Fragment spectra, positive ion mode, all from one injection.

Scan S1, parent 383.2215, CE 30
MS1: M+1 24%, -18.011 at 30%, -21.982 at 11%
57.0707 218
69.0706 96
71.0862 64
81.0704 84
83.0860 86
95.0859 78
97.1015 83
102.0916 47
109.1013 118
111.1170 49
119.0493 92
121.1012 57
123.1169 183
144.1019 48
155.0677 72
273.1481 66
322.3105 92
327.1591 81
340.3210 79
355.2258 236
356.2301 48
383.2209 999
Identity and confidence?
Tentative composition C24H31O4+. RT = 11.9 min.
Peak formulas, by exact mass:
- 57.0707 C4H9+
- 69.0706 C5H9+
- 71.0862 C5H11+
- 81.0704 C6H9+
- 83.0860 C6H11+
- 95.0859 C7H11+
- 97.1015 C7H13+
- 109.1013 C8H13+
- 111.1170 C8H15+
- 119.0493 C8H7O+
- 121.1012 C9H13+
- 273.1481 C17H21O3+
- 327.1591 C20H23O4+
- 383.2209 precursor

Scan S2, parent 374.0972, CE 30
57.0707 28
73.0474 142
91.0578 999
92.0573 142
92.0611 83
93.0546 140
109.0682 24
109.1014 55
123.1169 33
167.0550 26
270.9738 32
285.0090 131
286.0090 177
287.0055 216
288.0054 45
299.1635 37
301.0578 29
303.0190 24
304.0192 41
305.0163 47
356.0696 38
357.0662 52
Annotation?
Small ions: 109.1014 C8H13+, 93.0546 C3H9O3+. RT = 11.9 min

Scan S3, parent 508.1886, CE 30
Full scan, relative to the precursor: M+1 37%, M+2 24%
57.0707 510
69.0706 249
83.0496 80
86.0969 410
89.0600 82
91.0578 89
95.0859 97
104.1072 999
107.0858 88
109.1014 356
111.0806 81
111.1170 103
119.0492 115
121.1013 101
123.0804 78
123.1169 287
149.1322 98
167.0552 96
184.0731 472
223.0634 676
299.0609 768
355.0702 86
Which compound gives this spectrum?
Small ions: 149.1322 C11H17+, 123.0804 C8H11O+, 121.1013 C9H13+, 111.1170 C8H15+, 111.0806 C7H11O+, 109.1014 C8H13+, 107.0858 C8H11+, 104.1072 C5H14NO+, 95.0859 C7H11+, 89.0600 C4H9O2+, 86.0969 C5H12N+, 83.0496 C5H7O+, 69.0706 C5H9+. Possible markers: 104.1072 (choline). RT = 11.9 min

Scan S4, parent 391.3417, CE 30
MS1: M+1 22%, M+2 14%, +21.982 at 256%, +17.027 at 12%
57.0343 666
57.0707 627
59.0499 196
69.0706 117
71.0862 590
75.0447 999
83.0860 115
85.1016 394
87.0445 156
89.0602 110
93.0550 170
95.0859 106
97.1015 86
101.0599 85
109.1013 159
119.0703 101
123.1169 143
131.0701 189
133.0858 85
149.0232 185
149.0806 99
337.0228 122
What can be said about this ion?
Tentatively 3-(3-hexadecoxy-2-hydroxypropoxy)propane-1,2-diol, CCCCCCCCCCCCCCCCOCC(O)COCC(O)CO or a related isomer (C22H46O5, [M+H]+). Likely class: Glycerolipids. RT = 11.9 min.
Peak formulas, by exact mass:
- 57.0343 C3H5O+
- 57.0707 C4H9+
- 59.0499 C3H7O+
- 69.0706 C5H9+
- 71.0862 C5H11+
- 75.0447 C3H7O2+
- 83.0860 C6H11+
- 85.1016 C6H13+
- 87.0445 C4H7O2+
- 93.0550 C3H9O3+
- 95.0859 C7H11+
- 97.1015 C7H13+
- 101.0599 C5H9O2+
- 109.1013 C8H13+
- 119.0703 C5H11O3+
- 131.0701 C6H11O3+
- 149.0806 C6H13O4+
Candidates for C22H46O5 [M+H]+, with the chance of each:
- 3-(3-hexadecoxy-2-hydroxypropoxy)propane-1,2-diol, CCCCCCCCCCCCCCCCOCC(O)COCC(O)CO: 22%
- CC(C)CCCC(C)CCCC(C)CCCOCC(O)COCC(O)CO: 14%
- none of these: 64%

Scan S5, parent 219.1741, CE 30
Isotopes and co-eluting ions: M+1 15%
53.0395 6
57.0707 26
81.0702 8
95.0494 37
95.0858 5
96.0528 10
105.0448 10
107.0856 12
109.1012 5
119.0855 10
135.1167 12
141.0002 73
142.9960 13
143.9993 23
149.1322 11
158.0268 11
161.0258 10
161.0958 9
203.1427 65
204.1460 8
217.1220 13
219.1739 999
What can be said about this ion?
Tentative composition C15H23O+. RT = 11.9 min.
Peak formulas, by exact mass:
- 53.0395 C4H5+
- 57.0707 C4H9+
- 81.0702 C6H9+
- 95.0494 C6H7O+
- 95.0858 C7H11+
- 107.0856 C8H11+
- 109.1012 C8H13+
- 119.0855 C9H11+
- 135.1167 C10H15+
- 149.1322 C11H17+
- 161.0958 C11H13O+
- 203.1427 C14H19O+
- 219.1739 precursor

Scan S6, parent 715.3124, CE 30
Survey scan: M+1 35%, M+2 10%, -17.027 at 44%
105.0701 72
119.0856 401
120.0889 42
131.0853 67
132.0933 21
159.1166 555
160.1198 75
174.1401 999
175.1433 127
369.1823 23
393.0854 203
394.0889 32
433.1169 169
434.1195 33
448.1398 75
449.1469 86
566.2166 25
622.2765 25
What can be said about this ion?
Small ions: 159.1166 C12H15+, 131.0853 C10H11+, 119.0856 C9H11+, 105.0701 C8H9+. RT = 11.9 min

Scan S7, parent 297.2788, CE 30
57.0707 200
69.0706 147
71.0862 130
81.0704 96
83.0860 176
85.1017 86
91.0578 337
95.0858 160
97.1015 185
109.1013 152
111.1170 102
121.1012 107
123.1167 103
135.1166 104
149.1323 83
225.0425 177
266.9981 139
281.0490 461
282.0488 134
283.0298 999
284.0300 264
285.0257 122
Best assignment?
Tentative composition C19H37O2+. Some main peaks are unassigned, so the spectrum may be mixed. The spectrum may be mixed. RT = 11.8 min

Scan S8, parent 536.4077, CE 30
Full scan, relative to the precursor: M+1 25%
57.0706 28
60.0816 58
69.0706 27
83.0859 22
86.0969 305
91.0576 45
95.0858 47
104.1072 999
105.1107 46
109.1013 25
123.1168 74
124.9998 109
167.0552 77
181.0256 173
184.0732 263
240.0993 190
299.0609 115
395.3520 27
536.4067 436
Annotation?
Tentatively the lipid LPC O-20:1 (C28H58NO6P, [M+H]+). RT = 11.9 min.
Peak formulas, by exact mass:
- 60.0816 C3H10N+
- 86.0969 C5H12N+
- 95.0858 C7H11+
- 104.1072 C5H14NO+
- 124.9998 C2H6O4P+
- 181.0256 C5H10O5P+
- 184.0732 C5H15NO4P+
- 240.0993 C8H19NO5P+
- 536.4067 precursor

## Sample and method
Species: Cricetulus griseus
Acquired on: Thermo Q Exactive Orbitrap
Material: Golgi membrane from CHO cells
Extract: acidified chloroform/methanol (1:2)
Run details: Golgi membrane sample; chromatography: Reversed phase; ACQUITY BEH C8 column (2.1 × 100 mm, 1.7 µm)
Data set: Analysis of short chain phosphatidylcholine (PC) on the Golgi membrane
